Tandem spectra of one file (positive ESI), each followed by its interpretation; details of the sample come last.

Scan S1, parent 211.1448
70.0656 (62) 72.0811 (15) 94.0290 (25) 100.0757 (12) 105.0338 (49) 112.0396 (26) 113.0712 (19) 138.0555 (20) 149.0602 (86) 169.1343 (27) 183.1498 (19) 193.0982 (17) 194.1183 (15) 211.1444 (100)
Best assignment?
Best ion formula, uncertain: C11H19N2O2+. Estimated probability 0.85. Eluted at 2.4 min.
Peak formulas, by exact mass: 70.0656 C4H8N+; 72.0811 C4H10N+; 94.0290 C5H4NO+; 100.0757 C5H10NO+; 105.0338 C7H5O+; 112.0396 C5H6NO2+ loss of C6H13N; 113.0712 C5H9N2O+ loss of C6H10O; 138.0555 C7H8NO2+ loss of C4H11N; 169.1343 C9H17N2O+ loss of C2H2O; 183.1498 C10H19N2O+ loss of CO; 194.1183 C11H16NO2+ loss of NH3; 211.1444 C11H19N2O2+ (precursor)

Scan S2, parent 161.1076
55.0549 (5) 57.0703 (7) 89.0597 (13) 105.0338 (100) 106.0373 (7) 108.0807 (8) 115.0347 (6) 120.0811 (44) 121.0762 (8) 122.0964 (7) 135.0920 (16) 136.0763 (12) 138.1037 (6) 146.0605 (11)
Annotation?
Best ion formula, uncertain: C10H13N2+. Much of the strong signal is not assigned to this ion. Eluted at 2.3 min.

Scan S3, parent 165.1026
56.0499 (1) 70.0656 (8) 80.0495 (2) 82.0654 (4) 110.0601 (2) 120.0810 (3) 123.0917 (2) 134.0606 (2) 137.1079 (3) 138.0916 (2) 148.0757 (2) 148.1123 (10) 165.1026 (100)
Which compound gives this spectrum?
Best ion formula, uncertain: C9H13N2O+. Estimated probability 0.62. Eluted at 2.3 min.
Peak formulas, by exact mass: 56.0499 C3H6N+; 70.0656 C4H8N+ loss of C5H5NO; 80.0495 C5H6N+ loss of C4H7NO; 82.0654 C5H8N+ loss of C4H5NO; 110.0601 C6H8NO+ loss of C3H5N; 120.0810 C8H10N+ loss of CH3NO; 134.0606 C8H8NO+ loss of CH5N; 137.1079 C8H13N2+ loss of CO; 138.0916 C8H12NO+ loss of HCN; 148.0757 C9H10NO+ loss of NH3; 165.1026 C9H13N2O+ (precursor)

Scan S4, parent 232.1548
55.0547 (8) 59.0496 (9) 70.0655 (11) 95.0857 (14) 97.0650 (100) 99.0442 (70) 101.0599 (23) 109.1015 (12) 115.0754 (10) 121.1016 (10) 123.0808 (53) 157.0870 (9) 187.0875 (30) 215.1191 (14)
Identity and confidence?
Candidate ion formulas, none certain: C11H22NO4+ (75% of fragment height). If C11H22NO4+: fragments: 157.0870 C8H13O3+, 121.1016 C9H13+, 115.0754 C6H11O2+, 109.1015 C8H13+, 101.0599 C5H9O2+, 99.0442 C5H7O2+, 97.0650 C6H9O+, 95.0857 C7H11+, 70.0655 C4H8N+, 59.0496 C3H7O+, 55.0547 C4H7+. Eluted at 2.6 min.

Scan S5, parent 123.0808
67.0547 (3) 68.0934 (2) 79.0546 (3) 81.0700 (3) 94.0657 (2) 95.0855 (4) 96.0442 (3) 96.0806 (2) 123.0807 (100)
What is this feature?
C8H11O+; most likely C8H10O as [M+H]+. No structure assigned. Estimated probability 0.83. Eluted at 2.3 min.
Candidates for C8H10O [M+H]+, with the chance of each: 7% 2-Phenylethanol, OCCc1ccccc1; 4% 2-Methylbenzyl alcohol, Cc1ccccc1CO; 4% 2,6-Xylenol, Cc1cccc(C)c1O; 3% 1-Phenylethanol, CC(O)c1ccccc1; 82% not listed
Peak formulas, by exact mass: 67.0547 C5H7+ loss of C3H4O; 79.0546 C6H7+ loss of C2H4O; 81.0700 C6H9+ loss of C2H2O; 95.0855 C7H11+ loss of CO

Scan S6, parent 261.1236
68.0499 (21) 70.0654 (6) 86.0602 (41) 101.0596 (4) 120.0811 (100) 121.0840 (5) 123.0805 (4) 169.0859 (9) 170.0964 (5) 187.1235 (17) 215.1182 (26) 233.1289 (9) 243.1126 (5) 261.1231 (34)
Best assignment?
[M+H]+ of C14H16N2O3; probably cyclo(-L-Phe-D-6-Hyp), O=C1C(Cc2ccccc2)N=C(O)C2(O)CCCN12 or a near isomer. Estimated probability 0.73. Eluted at 2.3 min.
Candidates for C14H16N2O3 [M+H]+, with the chance of each: 15% cyclo(-L-Phe-D-6-Hyp), O=C1C(Cc2ccccc2)N=C(O)C2(O)CCCN12; 15% cyclo(Phe-4-Hyp), O=C1C(Cc2ccccc2)N=C(O)C2CC(O)CN12; 8% 3S-hydroxylcyclo(S-Pro-S-Phe), O=C1NC(Cc2ccccc2)C(=O)N2C(O)CCC12; 62% not listed
Peak formulas, by exact mass: 68.0499 C4H6N+; 70.0654 C4H8N+; 86.0602 C4H8NO+; 101.0596 C5H9O2+; 120.0811 C8H10N+; 169.0859 C9H13O3+ loss of C5H4N2; 170.0964 C12H12N+ loss of C2H5NO3; 187.1235 C12H15N2+ loss of C2H2O3; 215.1182 C13H15N2O+ loss of CH2O2; 233.1289 C13H17N2O2+ loss of CO; 243.1126 C14H15N2O2+ loss of H2O; 261.1231 C14H17N2O3+ (precursor)

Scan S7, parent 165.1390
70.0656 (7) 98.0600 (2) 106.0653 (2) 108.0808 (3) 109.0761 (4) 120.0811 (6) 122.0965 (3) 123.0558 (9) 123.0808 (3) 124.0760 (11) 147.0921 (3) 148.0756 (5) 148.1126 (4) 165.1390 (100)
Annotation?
Best ion formula, uncertain: C10H17N2+. Eluted at 2.3 min.

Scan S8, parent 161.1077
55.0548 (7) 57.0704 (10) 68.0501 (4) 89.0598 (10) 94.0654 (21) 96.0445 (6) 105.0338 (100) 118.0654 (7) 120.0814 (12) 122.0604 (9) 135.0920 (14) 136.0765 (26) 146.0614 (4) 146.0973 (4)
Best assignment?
Best ion formula, uncertain: C10H13N2+. This scan alone may not settle the call. Much of the strong signal is not assigned to this ion. Eluted at 2.4 min.

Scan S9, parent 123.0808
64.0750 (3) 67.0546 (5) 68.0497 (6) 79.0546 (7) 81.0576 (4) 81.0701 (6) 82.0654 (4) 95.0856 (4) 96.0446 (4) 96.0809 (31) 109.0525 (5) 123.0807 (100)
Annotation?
C8H11O+; most likely C8H10O as [M+H]+. No structure assigned. Eluted at 2.3 min.

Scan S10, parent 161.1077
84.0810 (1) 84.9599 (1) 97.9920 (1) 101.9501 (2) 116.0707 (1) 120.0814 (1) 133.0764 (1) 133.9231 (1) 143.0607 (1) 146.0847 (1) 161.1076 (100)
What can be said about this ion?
The ion is C10H13N2+. This scan alone may not settle the call. Eluted at 2.4 min.

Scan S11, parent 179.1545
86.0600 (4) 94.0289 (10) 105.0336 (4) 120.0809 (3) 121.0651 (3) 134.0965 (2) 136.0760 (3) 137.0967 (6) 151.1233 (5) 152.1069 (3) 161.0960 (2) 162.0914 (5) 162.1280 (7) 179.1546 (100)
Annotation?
Best ion formula, uncertain: C11H19N2+. Eluted at 2.5 min.

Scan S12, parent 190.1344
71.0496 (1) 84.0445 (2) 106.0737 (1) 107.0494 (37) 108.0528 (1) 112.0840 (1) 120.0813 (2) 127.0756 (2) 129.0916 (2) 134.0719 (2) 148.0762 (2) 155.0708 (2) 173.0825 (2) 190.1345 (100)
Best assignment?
No annotation. Eluted at 2.4 min.

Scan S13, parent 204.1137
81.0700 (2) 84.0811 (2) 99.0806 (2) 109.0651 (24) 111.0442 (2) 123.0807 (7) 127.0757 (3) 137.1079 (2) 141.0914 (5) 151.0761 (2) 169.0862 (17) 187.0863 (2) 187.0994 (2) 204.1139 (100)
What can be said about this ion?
Best ion formula, uncertain: C11H14N3O+. This scan alone may not settle the call. Estimated probability 0.84. Eluted at 2.5 min.
Peak formulas, by exact mass: 81.0700 C6H9+; 84.0811 C5H10N+; 99.0806 C6H11O+; 109.0651 C7H9O+ loss of C4H5N3; 137.1079 C8H13N2+ loss of C3HNO; 187.0863 C11H11N2O+ loss of NH3; 204.1139 C11H14N3O+ (precursor)

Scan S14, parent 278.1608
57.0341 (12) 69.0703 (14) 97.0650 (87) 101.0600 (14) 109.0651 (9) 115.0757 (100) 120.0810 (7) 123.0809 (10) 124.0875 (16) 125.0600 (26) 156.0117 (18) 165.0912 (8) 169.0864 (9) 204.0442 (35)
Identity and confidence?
Best ion formula, uncertain: C12H24NO6+. Estimated probability 0.76. Eluted at 2.5 min.
Peak formulas, by exact mass: 57.0341 C3H5O+; 69.0703 C5H9+; 97.0650 C6H9O+; 101.0600 C5H9O2+; 109.0651 C7H9O+; 115.0757 C6H11O2+; 125.0600 C7H9O2+; 165.0912 C10H13O2+; 169.0864 C9H13O3+

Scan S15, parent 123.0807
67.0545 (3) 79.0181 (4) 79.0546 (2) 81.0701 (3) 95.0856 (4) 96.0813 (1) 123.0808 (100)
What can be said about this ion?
C8H11O+; most likely C8H10O as [M+H]+. No structure assigned. Estimated probability 0.85. Eluted at 2.6 min.
Candidates for C8H10O [M+H]+, with the chance of each: 7% 2-Phenylethanol, OCCc1ccccc1; 4% 2-Methylbenzyl alcohol, Cc1ccccc1CO; 4% 2,6-Xylenol, Cc1cccc(C)c1O; 3% 1-Phenylethanol, CC(O)c1ccccc1; 82% not listed
Peak formulas, by exact mass: 67.0545 C5H7+ loss of C3H4O; 79.0181 C5H3O+ loss of C3H8; 79.0546 C6H7+ loss of C2H4O; 81.0701 C6H9+ loss of C2H2O; 95.0856 C7H11+ loss of CO

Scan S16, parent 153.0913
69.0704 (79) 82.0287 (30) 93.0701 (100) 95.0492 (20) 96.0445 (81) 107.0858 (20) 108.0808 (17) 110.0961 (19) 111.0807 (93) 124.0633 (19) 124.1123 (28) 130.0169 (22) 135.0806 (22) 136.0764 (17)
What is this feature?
Losses from the precursor: H2O to 135.0806, C2H2O to 111.0807, CH2O2 to 107.0858, C2H4O2 to 93.0701. Small ions: 135.0806 C9H11O+, 111.0807 C7H11O+, 108.0808 C7H10N+, 107.0858 C8H11+, 96.0445 C5H6NO+, 95.0492 C6H7O+, 93.0701 C7H9+, 82.0287 C4H4NO+, 69.0704 C5H9+. Eluted at 2.4 min.

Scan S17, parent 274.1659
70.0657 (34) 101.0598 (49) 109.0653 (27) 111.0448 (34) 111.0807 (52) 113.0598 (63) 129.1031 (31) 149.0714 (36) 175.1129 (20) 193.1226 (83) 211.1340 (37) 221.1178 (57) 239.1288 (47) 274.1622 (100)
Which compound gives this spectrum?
Losses from the precursor: H2O + NH3 to 239.1288. Candidate ion formulas, none certain: C13H24NO5+ (85% of fragment height). Top candidate: [M+H]+ of C13H23NO5. If C13H24NO5+: fragments: 239.1288 C13H19O4+, 221.1178 C13H17O3+, 211.1340 C12H19O3+, 193.1226 C12H17O2+, 175.1129 C12H15O+, 113.0598 C6H9O2+, 111.0807 C7H11O+, 111.0448 C6H7O2+, 109.0653 C7H9O+, 101.0598 C5H9O2+, 70.0657 C4H8N+. Eluted at 2.4 min.

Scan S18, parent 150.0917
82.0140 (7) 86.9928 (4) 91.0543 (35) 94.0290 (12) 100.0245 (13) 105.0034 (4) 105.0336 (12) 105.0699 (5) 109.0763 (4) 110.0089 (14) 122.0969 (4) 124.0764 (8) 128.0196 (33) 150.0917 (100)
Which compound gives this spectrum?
C9H12NO+; most likely C9H11NO as [M+H]+. No structure assigned. Estimated probability 0.77. Eluted at 2.5 min.
Candidates for C9H11NO [M+H]+, with the chance of each: 14% N-Methyl-2-phenylacetamide, CNC(=O)Cc1ccccc1; 7% N-benzylacetamide, CC(=O)NCc1ccccc1; 79% not listed
Peak formulas, by exact mass: 91.0543 C7H7+ loss of C2H5NO; 94.0290 C5H4NO+ loss of C4H8; 105.0336 C7H5O+ loss of C2H7N; 105.0699 C8H9+ loss of CH3NO; 122.0969 C8H12N+ loss of CO; 124.0764 C7H10NO+ loss of C2H2; 150.0917 C9H12NO+ (precursor)

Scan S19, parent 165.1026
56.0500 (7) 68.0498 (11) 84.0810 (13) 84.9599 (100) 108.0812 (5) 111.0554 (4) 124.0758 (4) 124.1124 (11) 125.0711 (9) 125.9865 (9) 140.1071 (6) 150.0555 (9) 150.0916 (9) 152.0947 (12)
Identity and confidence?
Best ion formula, uncertain: C9H13N2O+. This scan alone may not settle the call. Much of the strong signal is not assigned to this ion. Eluted at 2.3 min.

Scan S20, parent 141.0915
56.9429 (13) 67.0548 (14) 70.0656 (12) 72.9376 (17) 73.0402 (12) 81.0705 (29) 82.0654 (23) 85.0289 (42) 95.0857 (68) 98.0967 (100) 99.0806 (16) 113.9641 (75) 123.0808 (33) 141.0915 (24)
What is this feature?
Losses from the precursor: C2H2O to 99.0806, CH2O2 to 95.0857, C4H8 to 85.0289, C2H4O2 to 81.0705. Small ions: 99.0806 C6H11O+, 95.0857 C7H11+, 85.0289 C4H5O2+, 82.0654 C5H8N+, 81.0705 C6H9+, 73.0402 C2H5N2O+, 70.0656 C4H8N+, 67.0548 C5H7+. Eluted at 2.4 min.

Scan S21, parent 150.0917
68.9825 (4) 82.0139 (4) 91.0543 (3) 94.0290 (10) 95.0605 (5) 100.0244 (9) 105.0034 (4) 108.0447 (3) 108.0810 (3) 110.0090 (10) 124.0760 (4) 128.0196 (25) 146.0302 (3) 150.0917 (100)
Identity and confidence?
Best ion formula, uncertain: C9H12NO+. Eluted at 2.5 min.

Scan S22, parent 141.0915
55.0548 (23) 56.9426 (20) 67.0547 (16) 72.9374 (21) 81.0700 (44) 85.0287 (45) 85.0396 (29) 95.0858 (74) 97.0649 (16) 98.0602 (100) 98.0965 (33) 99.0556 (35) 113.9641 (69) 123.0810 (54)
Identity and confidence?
Losses from the precursor: CH2O2 to 95.0858, C4H8 to 85.0287, C2H4O2 to 81.0700. Small ions: 99.0556 C4H7N2O+, 98.0602 C5H8NO+, 97.0649 C6H9O+, 95.0858 C7H11+, 85.0396 C3H5N2O+, 85.0287 C4H5O2+, 81.0700 C6H9+, 67.0547 C5H7+, 55.0548 C4H7+. Eluted at 2.5 min.

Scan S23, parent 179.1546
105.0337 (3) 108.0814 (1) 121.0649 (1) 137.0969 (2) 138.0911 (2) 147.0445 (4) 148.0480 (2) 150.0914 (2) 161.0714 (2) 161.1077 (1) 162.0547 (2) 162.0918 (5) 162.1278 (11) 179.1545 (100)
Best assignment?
Best ion formula, uncertain: C11H19N2+. Eluted at 2.3 min.

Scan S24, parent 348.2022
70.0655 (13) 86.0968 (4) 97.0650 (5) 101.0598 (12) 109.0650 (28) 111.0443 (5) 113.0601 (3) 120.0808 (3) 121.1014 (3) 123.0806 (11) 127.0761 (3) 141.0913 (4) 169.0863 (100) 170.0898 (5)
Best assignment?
C16H30NO7+; most likely C16H26O7 as [M+NH4]+. No structure assigned. Estimated probability 0.79. Eluted at 2.5 min.
Peak formulas, by exact mass: 97.0650 C6H9O+; 101.0598 C5H9O2+; 109.0650 C7H9O+; 111.0443 C6H7O2+; 141.0913 C8H13O2+; 169.0863 C9H13O3+

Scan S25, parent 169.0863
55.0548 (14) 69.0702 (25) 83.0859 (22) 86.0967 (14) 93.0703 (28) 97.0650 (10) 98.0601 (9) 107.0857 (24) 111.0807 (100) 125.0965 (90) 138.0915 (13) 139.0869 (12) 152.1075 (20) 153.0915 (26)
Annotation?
Losses from the precursor: CO2 to 125.0965, C3H2O3 to 83.0859. Small ions: 153.0915 C9H13O2+, 139.0869 C7H11N2O+, 125.0965 C8H13O+, 111.0807 C7H11O+, 107.0857 C8H11+, 98.0601 C5H8NO+, 97.0650 C6H9O+, 93.0703 C7H9+, 83.0859 C6H11+, 69.0702 C5H9+, 55.0548 C4H7+. Eluted at 2.3 min.

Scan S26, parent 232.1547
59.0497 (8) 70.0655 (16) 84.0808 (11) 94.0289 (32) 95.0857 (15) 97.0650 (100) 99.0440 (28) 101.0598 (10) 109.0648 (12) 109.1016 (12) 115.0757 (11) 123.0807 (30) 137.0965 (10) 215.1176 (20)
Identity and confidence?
Candidate ion formulas, none certain: C11H22NO4+ (91% of fragment height). If C11H22NO4+: assigned ions: 137.0965 C9H13O+, 115.0757 C6H11O2+, 109.1016 C8H13+, 109.0648 C7H9O+, 101.0598 C5H9O2+, 99.0440 C5H7O2+, 97.0650 C6H9O+, 95.0857 C7H11+, 94.0289 C5H4NO+, 84.0808 C5H10N+, 70.0655 C4H8N+, 59.0497 C3H7O+. Eluted at 2.4 min.

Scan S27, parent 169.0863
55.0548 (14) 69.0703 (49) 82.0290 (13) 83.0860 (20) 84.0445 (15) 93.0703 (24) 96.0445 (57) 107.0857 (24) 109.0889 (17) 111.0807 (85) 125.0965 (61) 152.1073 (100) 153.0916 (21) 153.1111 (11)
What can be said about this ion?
The ion is C9H13O3+. Estimated probability 0.99. Eluted at 2.4 min.
Peak formulas, by exact mass: 55.0548 C4H7+; 69.0703 C5H9+; 83.0860 C6H11+ loss of C3H2O3; 93.0703 C7H9+ loss of C2H4O3; 107.0857 C8H11+ loss of CH2O3; 111.0807 C7H11O+ loss of C2H2O2; 125.0965 C8H13O+ loss of CO2

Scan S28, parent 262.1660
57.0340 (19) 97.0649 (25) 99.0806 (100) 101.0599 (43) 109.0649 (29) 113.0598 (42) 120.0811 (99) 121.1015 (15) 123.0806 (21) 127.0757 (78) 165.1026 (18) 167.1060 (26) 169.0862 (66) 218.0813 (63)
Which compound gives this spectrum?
The ion is C12H24NO5+. This scan alone may not settle the call. Estimated probability 0.92. Eluted at 2.6 min.
Peak formulas, by exact mass: 57.0340 C3H5O+; 97.0649 C6H9O+; 99.0806 C6H11O+; 101.0599 C5H9O2+; 109.0649 C7H9O+; 113.0598 C6H9O2+; 121.1015 C9H13+; 127.0757 C7H11O2+; 169.0862 C9H13O3+ loss of C3H11NO2

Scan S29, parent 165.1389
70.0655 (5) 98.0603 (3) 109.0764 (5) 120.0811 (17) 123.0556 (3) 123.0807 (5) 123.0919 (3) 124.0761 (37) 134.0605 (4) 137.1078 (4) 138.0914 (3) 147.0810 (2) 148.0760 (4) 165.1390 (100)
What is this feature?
Best ion formula, uncertain: C10H17N2+. Eluted at 2.4 min.

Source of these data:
Sample origin: Homo sapiens
MS platform: Q Exactive
Material: tooth crown (enamel and dentin)
Method: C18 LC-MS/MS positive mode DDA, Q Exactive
Treatment: hydrogen peroxide bleaching
Data set: phase 3 300 human teeth samples
Keywords: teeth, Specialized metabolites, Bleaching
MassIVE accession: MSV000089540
